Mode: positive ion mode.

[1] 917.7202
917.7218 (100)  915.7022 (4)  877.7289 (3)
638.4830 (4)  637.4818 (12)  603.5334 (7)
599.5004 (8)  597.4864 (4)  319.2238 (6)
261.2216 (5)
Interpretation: Best ion formula, uncertain: C57H98NaO7+. Observed at 603 s.
Peaks: 261.2216: C18H29O+; 597.4864: C37H66NaO4+; 599.5004: C37H68NaO4+; 603.5334: C37H72NaO4+; 917.7218: precursor

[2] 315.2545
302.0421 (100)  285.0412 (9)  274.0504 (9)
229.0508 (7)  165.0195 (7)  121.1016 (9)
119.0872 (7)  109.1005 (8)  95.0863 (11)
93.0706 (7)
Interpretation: Best ion formula, uncertain: C18H35O4+. Another ion of the same compound would help confirm this. Much of the strong signal is not assigned to this ion. Observed at 309 s.

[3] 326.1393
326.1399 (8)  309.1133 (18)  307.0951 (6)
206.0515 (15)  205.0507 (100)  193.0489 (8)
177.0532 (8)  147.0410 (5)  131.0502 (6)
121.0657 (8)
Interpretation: Best ion formula, uncertain: C19H20NO4+. Another ion of the same compound would help confirm this. (p = 0.55). Observed at 282 s.
Peaks: 121.0657: C8H9O+; 131.0502: C9H7O+; 205.0507: C11H9O4+; 309.1133: C19H17O4+ (loss of NH3); 326.1399: precursor

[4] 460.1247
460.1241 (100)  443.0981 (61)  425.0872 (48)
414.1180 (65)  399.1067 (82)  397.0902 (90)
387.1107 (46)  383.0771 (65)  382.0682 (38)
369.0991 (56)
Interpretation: Ion C22H22NO10+, likely [M+H]+ of C22H21NO10; structure open. (p = 0.91). Observed at 253 s.
Peaks: 382.0682: C20H14O8+•; 383.0771: C20H15O8+ (loss of C2H7NO2); 414.1180: C21H20NO8+ (loss of CH2O2); 425.0872: C22H17O9+ (loss of H2O + NH3); 443.0981: C22H19O10+ (loss of NH3); 460.1241: precursor

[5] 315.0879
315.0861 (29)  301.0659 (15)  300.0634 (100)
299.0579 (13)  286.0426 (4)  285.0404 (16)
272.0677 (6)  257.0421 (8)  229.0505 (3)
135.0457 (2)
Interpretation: Tentative formulas, best first: C17H15O6+ (score 0.30, explains 46%). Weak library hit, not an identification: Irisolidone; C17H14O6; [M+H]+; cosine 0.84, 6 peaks. Observed at 359 s.

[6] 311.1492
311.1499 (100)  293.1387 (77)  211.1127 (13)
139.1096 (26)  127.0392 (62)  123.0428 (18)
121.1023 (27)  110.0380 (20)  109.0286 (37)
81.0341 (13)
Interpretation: Ion C16H23O6+, likely [M+H]+ of C16H22O6; structure open. (p = 0.81). Observed at 242 s.
Peaks: 81.0341: C5H5O+; 109.0286: C6H5O2+; 121.1023: C9H13+; 127.0392: C6H7O3+; 211.1127: C15H15O+; 293.1387: C16H21O5+ (loss of H2O); 311.1499: precursor

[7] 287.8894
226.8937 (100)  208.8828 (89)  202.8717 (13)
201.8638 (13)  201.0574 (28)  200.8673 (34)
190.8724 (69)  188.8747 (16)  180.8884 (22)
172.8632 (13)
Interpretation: Reads as inorganic or metal-containing ion. (p = 0.80). Observed at 801 s.

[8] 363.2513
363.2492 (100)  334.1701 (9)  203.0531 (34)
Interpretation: Best ion formula, uncertain: C20H36NaO4+. Another ion of the same compound would help confirm this. Observed at 435 s.

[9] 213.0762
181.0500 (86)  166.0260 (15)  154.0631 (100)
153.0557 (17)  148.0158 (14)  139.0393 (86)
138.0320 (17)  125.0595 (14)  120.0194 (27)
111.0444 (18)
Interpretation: [M+H]+ of C10H12O5; a weak lead is Methyl syringate, COC(=O)c1cc(OC)c(O)c(OC)c1 or something close to it. Likely class: Benzene and substituted derivatives. (p = 0.51). Observed at 248 s.
Ranked candidates for C10H12O5 [M+H]+: 0.42 Methyl syringate, COC(=O)c1cc(OC)c(O)c(OC)c1; 0.19 COC(=O)c1cc(O)c(OC)c(OC)c1; 0.39 something else
Peaks: 111.0444: C6H7O2+; 125.0595: C7H9O2+ (loss of C3H4O3); 138.0320: C7H6O3+•; 139.0393: C7H7O3+ (loss of C3H6O2); 153.0557: C8H9O3+ (loss of C2H4O2); 154.0631: C8H10O3+•; 166.0260: C8H6O4+•; 181.0500: C9H9O4+ (loss of CH4O)

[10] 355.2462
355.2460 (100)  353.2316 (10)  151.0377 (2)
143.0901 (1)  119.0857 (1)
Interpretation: The ion is C18H36NaO5+. Another ion of the same compound would help confirm this. Observed at 307 s.

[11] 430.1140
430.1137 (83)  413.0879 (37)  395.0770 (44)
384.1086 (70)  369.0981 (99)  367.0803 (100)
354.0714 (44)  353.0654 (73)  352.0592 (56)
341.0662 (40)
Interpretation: Ion C21H20NO9+, likely [M+H]+ of C21H19NO9; structure open. Likely class: Flavonoids. (p = 0.98). Observed at 249 s.
Ranked candidates for C21H19NO9 [M+H]+: 0.07 COc1c(O)c(C2CCC(C(=O)O)N2)c2oc(-c3ccc(O)cc3)c(O)c(=O)c2c1O (in silico); 0.03 COc1c(-c2ccc(O)c(O)c2)oc2cc(O)c(C3CCC(C(=O)O)N3)c(O)c2c1=O (in silico); 0.90 something else
Peaks: 341.0662: C18H13O7+ (loss of C3H7NO2); 352.0592: C19H12O7+•; 353.0654: C19H13O7+ (loss of C2H7NO2); 369.0981: C20H17O7+ (loss of CH3NO2); 384.1086: C20H18NO7+ (loss of CH2O2); 395.0770: C21H15O8+ (loss of H2O + NH3); 413.0879: C21H17O9+ (loss of NH3); 430.1137: precursor

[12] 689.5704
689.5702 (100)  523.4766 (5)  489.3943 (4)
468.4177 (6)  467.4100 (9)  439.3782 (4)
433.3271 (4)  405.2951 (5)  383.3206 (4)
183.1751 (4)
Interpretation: Ion C41H78NaO6+, likely [M+Na]+ of C41H78O6; structure open. Observed at 723 s.

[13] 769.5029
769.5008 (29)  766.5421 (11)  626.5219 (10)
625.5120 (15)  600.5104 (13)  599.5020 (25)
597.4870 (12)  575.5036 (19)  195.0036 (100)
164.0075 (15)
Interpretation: Best ion formula, uncertain: C40H75NaO10P+. This scan alone may not settle the call. (p = 0.73). Observed at 556 s.
Peaks: 164.0075: C6H5NaO4+•; 195.0036: C3H9NaO6P+; 599.5020: C37H68NaO4+; 769.5008: precursor

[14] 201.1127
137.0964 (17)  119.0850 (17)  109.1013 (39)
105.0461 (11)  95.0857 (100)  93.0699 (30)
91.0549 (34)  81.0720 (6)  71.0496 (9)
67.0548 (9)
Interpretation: Ion C10H17O4+, likely [M+H]+ of C10H16O4; structure open. (p = 0.90). Observed at 260 s.
Peaks: 67.0548: C5H7+; 71.0496: C4H7O+; 91.0549: C7H7+; 93.0699: C7H9+; 95.0857: C7H11+; 109.1013: C8H13+ (loss of C2H4O4); 119.0850: C9H11+ (loss of CH6O4); 137.0964: C9H13O+ (loss of CH2O2 + H2O)

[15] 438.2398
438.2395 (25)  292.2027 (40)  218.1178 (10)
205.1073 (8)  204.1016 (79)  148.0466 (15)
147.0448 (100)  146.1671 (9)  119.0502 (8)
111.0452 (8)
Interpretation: [M+H]+ of C25H31N3O4; probably Dicoumaroyl Spermidine, O=C(C=Cc1ccc(O)cc1)NCCCCNCCCNC(=O)C=Cc1ccc(O)cc1 or a near isomer. (p = 0.78). Observed at 287 s.
Ranked candidates for C25H31N3O4 [M+H]+: 0.39 Dicoumaroyl Spermidine, O=C(C=Cc1ccc(O)cc1)NCCCCNCCCNC(=O)C=Cc1ccc(O)cc1; 0.07 O=C1CC(c2ccc(O)cc2)NCCCN(C(=O)C=Cc2ccc(O)cc2)CCCCN1; 0.54 something else
Peaks: 111.0452: C6H7O2+; 119.0502: C8H7O+; 147.0448: C9H7O2+; 204.1016: C12H14NO2+; 218.1178: C13H16NO2+; 292.2027: C16H26N3O2+; 438.2395: precursor

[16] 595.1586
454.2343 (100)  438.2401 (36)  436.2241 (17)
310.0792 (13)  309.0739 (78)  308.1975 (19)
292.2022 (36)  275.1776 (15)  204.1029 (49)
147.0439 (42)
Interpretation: Best ion formula, uncertain: C32H28NaO10+. Another ion of the same compound would help confirm this. Observed at 278 s.

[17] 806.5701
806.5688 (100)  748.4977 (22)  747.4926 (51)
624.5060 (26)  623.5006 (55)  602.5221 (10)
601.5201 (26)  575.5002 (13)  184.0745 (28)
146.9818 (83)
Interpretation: Best ion formula, uncertain: C44H82NNaO8P+. Likely class: Glycerophospholipids. (p = 0.74). Observed at 544 s.
Peaks: 146.9818: C2H5NaO4P+; 575.5002: C35H68NaO4+; 601.5201: C39H69O4+; 747.4926: C41H73NaO8P+ (loss of C3H9N); 806.5688: precursor

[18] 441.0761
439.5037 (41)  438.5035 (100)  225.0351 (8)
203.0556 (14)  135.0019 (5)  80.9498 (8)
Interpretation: Reads as inorganic or metal-containing ion. (p = 0.80). Observed at 512 s.

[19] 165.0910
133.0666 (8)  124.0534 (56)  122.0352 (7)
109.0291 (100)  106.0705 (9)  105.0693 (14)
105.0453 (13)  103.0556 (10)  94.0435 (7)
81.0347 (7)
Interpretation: Precursor loses C4H8 to 109.0291, C2H4O2 to 105.0693. Low-mass fragments fit 122.0352 C5H4N3O+, 109.0291 C6H5O2+, 105.0453 C6H5N2+. Formula: undetermined. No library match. Observed at 312 s.

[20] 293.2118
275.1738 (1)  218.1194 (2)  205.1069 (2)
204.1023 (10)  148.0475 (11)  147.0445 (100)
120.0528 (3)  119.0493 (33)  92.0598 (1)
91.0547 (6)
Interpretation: Best ion formula, uncertain: C18H29O3+. (p = 0.84). Observed at 288 s.
Peaks: 91.0547: C7H7+; 119.0493: C8H7O+; 147.0445: C9H7O2+

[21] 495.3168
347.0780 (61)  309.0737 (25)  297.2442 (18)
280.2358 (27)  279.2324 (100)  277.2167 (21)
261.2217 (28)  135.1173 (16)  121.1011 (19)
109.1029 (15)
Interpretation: Low-mass fragments fit 135.1173 C10H15+, 121.1011 C9H13+. Formula: undetermined. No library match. Observed at 278 s.

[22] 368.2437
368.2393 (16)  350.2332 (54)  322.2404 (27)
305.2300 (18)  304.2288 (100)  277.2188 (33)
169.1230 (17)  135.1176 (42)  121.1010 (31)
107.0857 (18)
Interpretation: Ion C20H34NO5+, likely [M+H]+ of C20H33NO5; structure open. (p = 0.82). Observed at 259 s.
Ranked candidates for C20H33NO5 [M+H]+: 0.08 O=C(O)CCCCCCC1C(=O)NC(=O)C1CCC(O)C1CCCCC1; 0.03 12-hydroxy-11-nitroicosa-5,8,14-trienoic acid, CCCCCC=CCC(O)C(CC=CCC=CCCCC(=O)O)[N+](=O)[O-]; 0.89 something else
Peaks: 107.0857: C8H11+; 121.1010: C9H13+; 135.1176: C10H15+; 169.1230: C10H17O2+; 350.2332: C20H32NO4+ (loss of H2O)

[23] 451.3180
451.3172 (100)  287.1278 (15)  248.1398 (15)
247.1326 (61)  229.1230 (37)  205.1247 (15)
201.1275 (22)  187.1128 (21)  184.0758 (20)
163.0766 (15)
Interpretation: Formula: undetermined. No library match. Observed at 265 s.

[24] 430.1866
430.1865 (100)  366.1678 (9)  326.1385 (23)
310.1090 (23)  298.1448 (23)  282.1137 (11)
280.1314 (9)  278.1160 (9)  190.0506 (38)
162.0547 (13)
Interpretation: Best ion formula, uncertain: C23H28NO7+. (p = 0.76). Observed at 258 s.
Peaks: 162.0547: C9H8NO2+; 190.0506: C10H8NO3+; 278.1160: C15H18O5+•; 280.1314: C15H20O5+•; 282.1137: C17H16NO3+; 298.1448: C18H20NO3+; 310.1090: C18H16NO4+; 326.1385: C19H20NO4+; 366.1678: C19H26O7+•; 430.1865: precursor

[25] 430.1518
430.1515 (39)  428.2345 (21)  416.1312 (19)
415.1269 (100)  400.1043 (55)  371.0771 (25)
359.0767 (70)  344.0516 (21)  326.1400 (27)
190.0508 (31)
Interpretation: Precursor loses C3H9N to 371.0771. Tentative formulas, best first: C22H24NO8+ (score 0.18, explains 66%). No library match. Observed at 254 s.

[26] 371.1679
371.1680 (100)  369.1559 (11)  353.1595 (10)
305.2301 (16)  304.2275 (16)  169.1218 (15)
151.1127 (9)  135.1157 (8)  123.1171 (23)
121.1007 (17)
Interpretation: Low-mass fragments fit 123.1171 C9H15+. Formula: undetermined. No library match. Observed at 258 s.

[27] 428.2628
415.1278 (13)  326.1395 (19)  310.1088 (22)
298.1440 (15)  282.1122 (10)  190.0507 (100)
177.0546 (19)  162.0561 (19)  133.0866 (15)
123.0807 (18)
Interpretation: Low-mass fragments fit 133.0866 C6H13O3+, 123.0807 C8H11O+. Formula: undetermined. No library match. Observed at 257 s.

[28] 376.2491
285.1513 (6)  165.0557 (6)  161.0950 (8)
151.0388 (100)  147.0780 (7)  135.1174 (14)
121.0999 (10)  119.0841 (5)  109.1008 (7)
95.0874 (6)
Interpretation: Tentatively CC(C)=CCCC(C)=CCC(O)C(C)=CCc1cc(C(=O)O)ccc1O (C22H30O4, [M+NH4]+). Likely class: Prenol lipids. (p = 0.54). Observed at 386 s.
Ranked candidates for C22H30O4 [M+NH4]+: 0.54 CC(C)=CCCC(C)=CCC(O)C(C)=CCc1cc(C(=O)O)ccc1O; 0.05 CC(C)=CC(O)CC(C)=CCCC(C)=CCc1cc(C(=O)O)ccc1O (in silico); 0.41 something else
Peaks: 109.1008: C8H13+; 135.1174: C10H15+; 151.0388: C8H7O3+; 165.0557: C9H9O3+

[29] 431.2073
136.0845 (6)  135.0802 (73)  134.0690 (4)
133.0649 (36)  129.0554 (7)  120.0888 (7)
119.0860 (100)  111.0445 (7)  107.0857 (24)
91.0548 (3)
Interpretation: Best ion formula, uncertain: C24H31O7+. (p = 0.58). Observed at 376 s.
Peaks: 107.0857: C8H11+; 111.0445: C6H7O2+; 119.0860: C9H11+; 129.0554: C6H9O3+; 133.0649: C9H9O+; 135.0802: C9H11O+

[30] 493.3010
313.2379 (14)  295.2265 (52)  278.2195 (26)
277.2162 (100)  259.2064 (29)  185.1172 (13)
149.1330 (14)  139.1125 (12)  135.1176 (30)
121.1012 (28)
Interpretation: Ion C24H45O10+, likely [M+H]+ of C24H44O10; structure open. (p = 0.84). Observed at 272 s.
Peaks: 121.1012: C9H13+; 135.1176: C10H15+; 139.1125: C9H15O+; 149.1330: C11H17+; 185.1172: C10H17O3+; 259.2064: C18H27O+; 295.2265: C18H31O3+; 313.2379: C18H33O4+

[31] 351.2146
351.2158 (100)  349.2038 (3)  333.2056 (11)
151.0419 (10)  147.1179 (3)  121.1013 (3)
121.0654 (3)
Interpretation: Low-mass fragments fit 121.1013 C9H13+, 121.0654 C8H9O+. Formula: undetermined. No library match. Observed at 286 s.

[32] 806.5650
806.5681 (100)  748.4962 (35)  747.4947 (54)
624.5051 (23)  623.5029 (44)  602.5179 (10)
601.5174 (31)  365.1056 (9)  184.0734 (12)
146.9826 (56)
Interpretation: Best ion formula, uncertain: C44H82NNaO8P+. Likely class: Glycerophospholipids. (p = 0.74). Observed at 481 s.
Peaks: 146.9826: C2H5NaO4P+; 601.5174: C37H70NaO4+; 747.4947: C41H73NaO8P+ (loss of C3H9N); 806.5681: precursor

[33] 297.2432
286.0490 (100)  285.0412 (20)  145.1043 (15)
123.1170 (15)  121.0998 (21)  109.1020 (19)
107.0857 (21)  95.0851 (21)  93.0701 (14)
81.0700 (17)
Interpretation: Best ion formula, uncertain: C18H33O3+. Much of the strong signal is not assigned to this ion. Observed at 309 s.

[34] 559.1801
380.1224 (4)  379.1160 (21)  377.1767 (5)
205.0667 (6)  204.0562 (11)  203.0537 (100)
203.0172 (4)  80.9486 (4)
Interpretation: Best ion formula, uncertain: C26H32NaO12+. (p = 0.89). Observed at 418 s.
Peaks: 203.0172: C5H8NaO7+; 203.0537: C6H12NaO6+; 377.1767: C24H25O4+; 379.1160: C20H20NaO6+

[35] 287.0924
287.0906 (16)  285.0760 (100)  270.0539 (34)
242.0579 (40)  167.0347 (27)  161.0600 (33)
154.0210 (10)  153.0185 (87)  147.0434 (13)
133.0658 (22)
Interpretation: The ion is C16H15O5+. (p = 1.00). Observed at 344 s.
Peaks: 133.0658: C9H9O+; 147.0434: C9H7O2+; 153.0185: C7H5O4+; 161.0600: C10H9O2+; 167.0347: C8H7O4+; 242.0579: C14H10O4+•; 287.0906: precursor

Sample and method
Source given for the study: food metagenome
Acquired on: maXis
Material: raw honey, wild
Method: dilution 1x
Data set: GFOP - subsets - Qemistree
Repository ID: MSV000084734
